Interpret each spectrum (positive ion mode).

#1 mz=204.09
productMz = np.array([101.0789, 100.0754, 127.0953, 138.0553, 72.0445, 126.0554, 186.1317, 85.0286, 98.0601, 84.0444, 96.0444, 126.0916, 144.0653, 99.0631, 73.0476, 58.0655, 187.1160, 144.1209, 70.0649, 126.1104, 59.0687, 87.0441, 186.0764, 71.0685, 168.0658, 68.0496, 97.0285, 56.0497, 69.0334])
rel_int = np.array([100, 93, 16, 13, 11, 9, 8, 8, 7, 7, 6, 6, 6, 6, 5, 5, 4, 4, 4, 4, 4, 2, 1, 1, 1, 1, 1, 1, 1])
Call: Fragments with one fitting formula: 138.0553 C7H8NO2+, 126.0916 C7H12NO+, 100.0754 C5H10NO+, 98.0601 C5H8NO+, 96.0444 C5H6NO+, 84.0444 C4H6NO+, 72.0445 C3H6NO+, 58.0655 C3H8N+. Eluted at 10.6 min.

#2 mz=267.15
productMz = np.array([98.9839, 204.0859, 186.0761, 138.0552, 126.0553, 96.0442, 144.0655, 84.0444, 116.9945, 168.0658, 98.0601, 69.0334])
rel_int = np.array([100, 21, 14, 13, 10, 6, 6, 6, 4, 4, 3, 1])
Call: Fragments with one fitting formula: 96.0442 C5H6NO+, 84.0444 C4H6NO+. Eluted at 10.6 min.

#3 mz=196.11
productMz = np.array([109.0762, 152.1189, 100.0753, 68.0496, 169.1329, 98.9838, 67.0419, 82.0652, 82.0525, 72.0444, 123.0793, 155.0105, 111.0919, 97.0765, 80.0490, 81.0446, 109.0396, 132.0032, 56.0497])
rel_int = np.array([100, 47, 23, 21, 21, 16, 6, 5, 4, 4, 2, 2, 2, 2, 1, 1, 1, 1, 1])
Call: Fragments with one fitting formula: 109.0762 C6H9N2+, 82.0652 C5H8N+, 68.0496 C4H6N+. Eluted at 10.6 min.

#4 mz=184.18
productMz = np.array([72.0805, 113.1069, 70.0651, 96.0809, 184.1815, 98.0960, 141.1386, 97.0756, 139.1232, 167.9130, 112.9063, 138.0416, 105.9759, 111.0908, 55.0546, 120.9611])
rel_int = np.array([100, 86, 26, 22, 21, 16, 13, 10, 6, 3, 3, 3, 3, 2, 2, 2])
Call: Fragments with one fitting formula: 141.1386 C8H17N2+, 139.1232 C8H15N2+, 113.1069 C6H13N2+, 98.0960 C6H12N+, 97.0756 C5H9N2+, 96.0809 C6H10N+, 72.0805 C4H10N+, 70.0651 C4H8N+. Eluted at 10.6 min.

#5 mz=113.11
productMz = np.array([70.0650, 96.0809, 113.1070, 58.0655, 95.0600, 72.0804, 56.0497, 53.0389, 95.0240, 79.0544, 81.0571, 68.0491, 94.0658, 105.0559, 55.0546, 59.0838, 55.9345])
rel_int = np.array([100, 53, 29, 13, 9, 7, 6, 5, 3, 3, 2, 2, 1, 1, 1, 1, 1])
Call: No annotation. Eluted at 10.7 min.

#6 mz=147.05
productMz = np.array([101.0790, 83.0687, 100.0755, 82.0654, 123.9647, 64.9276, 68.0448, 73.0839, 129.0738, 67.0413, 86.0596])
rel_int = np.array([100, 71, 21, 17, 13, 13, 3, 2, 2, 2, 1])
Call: Not annotated. Eluted at 10.7 min.

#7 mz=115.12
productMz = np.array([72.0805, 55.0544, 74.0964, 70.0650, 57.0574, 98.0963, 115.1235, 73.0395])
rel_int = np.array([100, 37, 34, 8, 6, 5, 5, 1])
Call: Unknown. Eluted at 10.7 min.

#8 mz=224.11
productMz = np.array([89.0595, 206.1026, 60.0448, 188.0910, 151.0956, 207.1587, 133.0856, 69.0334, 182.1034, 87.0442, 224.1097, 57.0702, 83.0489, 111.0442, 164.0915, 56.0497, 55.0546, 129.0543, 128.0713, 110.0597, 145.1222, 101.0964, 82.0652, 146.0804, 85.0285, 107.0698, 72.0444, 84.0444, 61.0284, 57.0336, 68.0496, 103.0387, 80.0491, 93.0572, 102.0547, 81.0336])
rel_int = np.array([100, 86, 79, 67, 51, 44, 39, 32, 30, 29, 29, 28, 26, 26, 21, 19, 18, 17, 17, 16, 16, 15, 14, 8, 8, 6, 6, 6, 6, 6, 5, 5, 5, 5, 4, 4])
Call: Fragments with one fitting formula: 110.0597 C6H8NO+, 84.0444 C4H6NO+, 83.0489 C5H7O+, 82.0652 C5H8N+, 80.0491 C5H6N+, 72.0444 C3H6NO+, 69.0334 C4H5O+, 68.0496 C4H6N+, 60.0448 C2H6NO+, 57.0702 C4H9+, 57.0336 C3H5O+, 56.0497 C3H6N+, 55.0546 C4H7+. Eluted at 10.7 min.

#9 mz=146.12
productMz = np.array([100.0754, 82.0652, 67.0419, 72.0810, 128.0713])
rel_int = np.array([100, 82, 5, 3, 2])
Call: No confident match or formula. Eluted at 10.7 min.

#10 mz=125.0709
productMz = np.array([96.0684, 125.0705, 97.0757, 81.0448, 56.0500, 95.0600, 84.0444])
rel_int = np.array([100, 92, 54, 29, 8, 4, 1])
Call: Fragments with one fitting formula: 97.0757 C5H9N2+, 81.0448 C4H5N2+, 56.0500 C3H6N+. Eluted at 10.7 min.

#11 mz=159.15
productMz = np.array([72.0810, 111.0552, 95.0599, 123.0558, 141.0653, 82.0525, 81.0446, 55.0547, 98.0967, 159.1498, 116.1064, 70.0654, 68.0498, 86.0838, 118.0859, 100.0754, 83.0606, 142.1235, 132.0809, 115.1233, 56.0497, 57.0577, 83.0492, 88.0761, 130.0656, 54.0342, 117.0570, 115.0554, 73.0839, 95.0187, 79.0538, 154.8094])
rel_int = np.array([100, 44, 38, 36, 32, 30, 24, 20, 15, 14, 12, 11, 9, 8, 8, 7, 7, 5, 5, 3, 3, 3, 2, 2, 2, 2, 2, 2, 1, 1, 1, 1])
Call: Fragments with one fitting formula: 100.0754 C5H10NO+, 98.0967 C6H12N+, 72.0810 C4H10N+, 70.0654 C4H8N+, 55.0547 C4H7+. Eluted at 10.7 min.

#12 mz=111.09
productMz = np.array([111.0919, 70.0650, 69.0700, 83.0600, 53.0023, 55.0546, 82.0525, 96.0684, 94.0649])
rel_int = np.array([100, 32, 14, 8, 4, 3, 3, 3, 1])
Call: Fragments with one fitting formula: 83.0600 C4H7N2+, 70.0650 C4H8N+, 69.0700 C5H9+. Eluted at 10.7 min.

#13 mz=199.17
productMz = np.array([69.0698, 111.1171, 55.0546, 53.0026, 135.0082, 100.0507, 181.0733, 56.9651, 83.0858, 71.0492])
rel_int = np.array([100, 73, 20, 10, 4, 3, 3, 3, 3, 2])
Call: Fragments with one fitting formula: 111.1171 C8H15+, 69.0698 C5H9+, 55.0546 C4H7+. Eluted at 10.7 min.

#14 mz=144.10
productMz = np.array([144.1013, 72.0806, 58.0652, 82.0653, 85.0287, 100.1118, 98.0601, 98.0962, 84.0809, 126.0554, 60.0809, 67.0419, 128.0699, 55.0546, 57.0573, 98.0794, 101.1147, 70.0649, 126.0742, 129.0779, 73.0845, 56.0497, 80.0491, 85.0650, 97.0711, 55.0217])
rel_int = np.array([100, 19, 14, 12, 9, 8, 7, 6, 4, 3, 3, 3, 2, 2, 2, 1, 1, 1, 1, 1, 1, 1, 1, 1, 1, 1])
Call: Fragments with one fitting formula: 100.1118 C6H14N+, 98.0962 C6H12N+, 98.0601 C5H8NO+, 72.0806 C4H10N+, 70.0649 C4H8N+, 60.0809 C3H10N+, 58.0652 C3H8N+. Eluted at 10.7 min.

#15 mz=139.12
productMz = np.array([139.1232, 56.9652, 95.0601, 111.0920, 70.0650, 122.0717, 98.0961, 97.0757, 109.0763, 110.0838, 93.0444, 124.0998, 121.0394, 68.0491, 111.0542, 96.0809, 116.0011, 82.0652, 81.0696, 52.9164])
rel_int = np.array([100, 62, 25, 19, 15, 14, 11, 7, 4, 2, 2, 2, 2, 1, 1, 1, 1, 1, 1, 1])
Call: No confident match or formula. Eluted at 10.7 min.

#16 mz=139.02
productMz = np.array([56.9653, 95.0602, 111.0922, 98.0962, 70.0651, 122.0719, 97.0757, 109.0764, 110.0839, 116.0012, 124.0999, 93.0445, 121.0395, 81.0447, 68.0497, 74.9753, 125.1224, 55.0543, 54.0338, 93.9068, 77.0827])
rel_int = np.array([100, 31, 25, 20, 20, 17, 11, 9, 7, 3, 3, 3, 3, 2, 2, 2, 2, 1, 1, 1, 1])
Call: Unassigned. Eluted at 10.8 min.

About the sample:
Species: Homo sapiens
Mass spectrometer: Q Exactive
Preparation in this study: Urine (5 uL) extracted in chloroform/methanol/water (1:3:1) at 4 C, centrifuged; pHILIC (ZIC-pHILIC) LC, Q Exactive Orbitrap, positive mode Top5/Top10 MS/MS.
This injection: smoking: ExSmoker; extract: chloroform/methanol/water (1:3:1); method: pHILIC, Q Exactive, positive mode MS/MS; clinical group: resistant hypertension patients; material: urine
Dataset: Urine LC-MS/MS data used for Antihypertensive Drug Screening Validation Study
